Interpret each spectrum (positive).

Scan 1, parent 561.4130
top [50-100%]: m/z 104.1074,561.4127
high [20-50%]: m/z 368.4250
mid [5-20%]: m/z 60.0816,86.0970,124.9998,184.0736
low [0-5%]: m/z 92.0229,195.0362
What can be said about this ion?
Low-mass fragments fit 104.1074 C5H14NO+, 86.0970 C5H12N+. It comes off at 5.9 min.

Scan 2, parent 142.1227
top [50-100%]: m/z 84.0814 [C5H10N+ (loss of C3H6O)],142.1227 [C8H16NO+ (precursor)]
high [20-50%]: m/z 58.0660 [C3H8N+ (loss of C5H8O)]
mid [5-20%]: m/z 71.0612
low [0-5%]: m/z 72.0451 [C3H6NO+ (loss of C5H10)]
What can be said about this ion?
C8H16NO+; most likely C8H15NO as [M+H]+. No structure assigned. It comes off at 5.9 min.

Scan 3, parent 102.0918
top [50-100%]: m/z 59.0500 [C3H7O+ (loss of C2H5N)]
high [20-50%]: m/z 53.0031,60.0452 [C2H6NO+ (loss of C3H6)],61.0292,74.0971 [C4H12N+ (loss of CO)],102.0919 [C5H12NO+ (precursor)]
mid [5-20%]: m/z 58.0659 [C3H8N+ (loss of C2H4O)],60.0532,60.0816 [C3H10N+ (loss of C2H2O)],72.0815 [C4H10N+ (loss of CH2O)],84.0814 [C5H10N+ (loss of H2O)],84.0894
low [0-5%]: m/z 55.0186,67.9899
Which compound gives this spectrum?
Best ion formula, uncertain: C5H12NO+. Possibly formed in the source. It comes off at 5.9 min.

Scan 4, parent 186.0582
top [50-100%]: m/z 186.0581 [C8H12NO2S+ (precursor)]
mid [5-20%]: m/z 106.0655 [C7H8N+ (loss of CH4O2S)]
low [0-5%]: m/z 57.0707,74.0970,84.9603,88.0221 [C3H6NS+ (loss of C5H6O2)],93.0578 [C6H7N+•],126.0915 [C7H12NO+ (loss of COS)],130.1592,168.0476 [C8H10NOS+ (loss of H2O)]
Annotation?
Best ion formula, uncertain: C8H12NO2S+. It comes off at 5.9 min.

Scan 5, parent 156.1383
top [50-100%]: m/z 58.0660 [C3H8N+ (loss of C6H10O)],98.0969 [C6H12N+ (loss of C3H6O)],156.1383 [C9H18NO+ (precursor)]
mid [5-20%]: m/z 96.0812 [C6H10N+ (loss of C3H8O)]
low [0-5%]: m/z 70.0659,99.0810,114.9526
Identity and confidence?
Tentatively Triacetonamine, CC1(C)CC(=O)CC(C)(C)N1 (C9H17NO, [M+H]+). It comes off at 5.9 min.
Ranked candidates for C9H17NO [M+H]+: 66% Triacetonamine, CC1(C)CC(=O)CC(C)(C)N1; 34% other

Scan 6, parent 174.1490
top [50-100%]: m/z 98.0970 [C6H12N+ (loss of C3H8O2)],156.1383 [C9H18NO+ (loss of H2O)]
high [20-50%]: m/z 88.0222,130.0324
mid [5-20%]: m/z 58.0661 [C3H8N+],92.0215,114.9526
low [0-5%]: m/z 157.1422,174.1491 [C9H20NO2+ (precursor)]
What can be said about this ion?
Ion formula C9H20NO2+; adduct and structure open. It comes off at 5.9 min.
Ranked candidates for C9H21NO3 [M+H-H2O]+: 30% Triisopropanolamine, CC(O)CN(CC(C)O)CC(C)O; 70% other

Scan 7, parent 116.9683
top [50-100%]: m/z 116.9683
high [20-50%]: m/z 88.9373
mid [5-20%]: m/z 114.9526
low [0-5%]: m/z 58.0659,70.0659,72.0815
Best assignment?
Likely inorganic or metal-containing ion. It comes off at 5.9 min.

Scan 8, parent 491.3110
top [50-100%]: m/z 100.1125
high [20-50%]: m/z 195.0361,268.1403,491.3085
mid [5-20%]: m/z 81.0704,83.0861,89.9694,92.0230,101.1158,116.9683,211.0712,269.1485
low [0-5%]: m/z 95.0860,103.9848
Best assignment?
Low-mass fragments fit 100.1125 C6H14N+, 83.0861 C6H11+, 81.0704 C6H9+. It comes off at 5.9 min.

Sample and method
Sample origin: Homo sapiens
Acquired on: Q-Exactive MS
Study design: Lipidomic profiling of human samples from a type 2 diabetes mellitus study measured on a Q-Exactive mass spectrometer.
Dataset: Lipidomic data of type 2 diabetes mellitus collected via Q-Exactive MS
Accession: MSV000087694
